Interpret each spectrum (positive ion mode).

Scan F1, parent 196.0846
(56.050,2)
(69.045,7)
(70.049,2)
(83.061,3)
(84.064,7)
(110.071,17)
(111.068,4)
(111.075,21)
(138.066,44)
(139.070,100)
By mass alone: 138.066 C6H8N3O+, 110.071 C5H8N3+, 69.045 C3H5N2+. Possible markers: 110.071 (histidine immonium). RT = 417 s

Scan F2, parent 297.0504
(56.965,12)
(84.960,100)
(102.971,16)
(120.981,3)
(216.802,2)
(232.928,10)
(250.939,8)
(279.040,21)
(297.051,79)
Reads as inorganic or metal-containing ion. RT = 421 s

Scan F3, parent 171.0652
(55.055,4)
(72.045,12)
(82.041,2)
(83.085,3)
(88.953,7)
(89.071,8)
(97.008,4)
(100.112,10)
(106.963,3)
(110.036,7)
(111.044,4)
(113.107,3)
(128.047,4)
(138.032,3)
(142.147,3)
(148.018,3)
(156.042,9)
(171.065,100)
C8H11O4+; most likely C8H10O4 as [M+H]+. No structure assigned. RT = 440 s

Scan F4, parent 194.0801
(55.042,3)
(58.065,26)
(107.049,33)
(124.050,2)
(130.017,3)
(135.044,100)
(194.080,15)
By mass alone: 107.049 C7H7O+, 58.065 C3H8N+. RT = 422 s

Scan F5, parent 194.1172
(50.945,5)
(58.066,10) C3H8N+
(84.083,5)
(107.049,14) C7H7O+
(108.000,6)
(135.044,71) C8H7O2+
(194.118,100) C11H16NO2+ precursor
C11H16NO2+; most likely C11H16NO2 as [M]+. No structure assigned. RT = 421 s.
Ranked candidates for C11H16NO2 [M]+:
- 52% (4-carboxyphenyl)methyl-trimethylazanium, C[N+](C)(C)Cc1ccc(C(=O)O)cc1
- 6% (3-carboxyphenyl)methyl-trimethylazanium, C[N+](C)(C)Cc1cccc(C(=O)O)c1
- 42% not listed

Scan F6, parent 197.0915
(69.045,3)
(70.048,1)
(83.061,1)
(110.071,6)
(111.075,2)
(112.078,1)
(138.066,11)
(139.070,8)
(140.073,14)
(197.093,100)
By mass alone: 138.066 C6H8N3O+, 83.061 C4H7N2+, 69.045 C3H5N2+. RT = 417 s

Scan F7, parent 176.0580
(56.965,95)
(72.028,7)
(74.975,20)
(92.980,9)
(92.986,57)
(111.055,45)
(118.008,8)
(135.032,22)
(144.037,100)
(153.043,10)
Probably not a sample metabolite as such: calcium adduct ion, CaC3H12N4O2+. RT = 422 s

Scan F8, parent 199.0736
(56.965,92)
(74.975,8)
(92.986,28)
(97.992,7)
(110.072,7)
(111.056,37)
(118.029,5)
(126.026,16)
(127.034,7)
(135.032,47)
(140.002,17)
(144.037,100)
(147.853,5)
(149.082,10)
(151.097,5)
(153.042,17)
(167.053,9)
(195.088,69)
By mass alone: 149.082 C7H9N4+, 111.056 C5H7N2O+, 110.072 C5H8N3+. RT = 421 s

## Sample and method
Species: Camellia sinensis
Mass spectrometer: Thermo Q-Exactive Focus
Study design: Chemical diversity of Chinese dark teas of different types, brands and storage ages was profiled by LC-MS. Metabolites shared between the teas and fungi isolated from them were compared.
Factory: Yunnan Xiaguan Tea Factory Tuocha (Group) Co. Ltd
Treatment: Pu-erh tea
Material: dark tea leaves
Time: 1 years storage
Project: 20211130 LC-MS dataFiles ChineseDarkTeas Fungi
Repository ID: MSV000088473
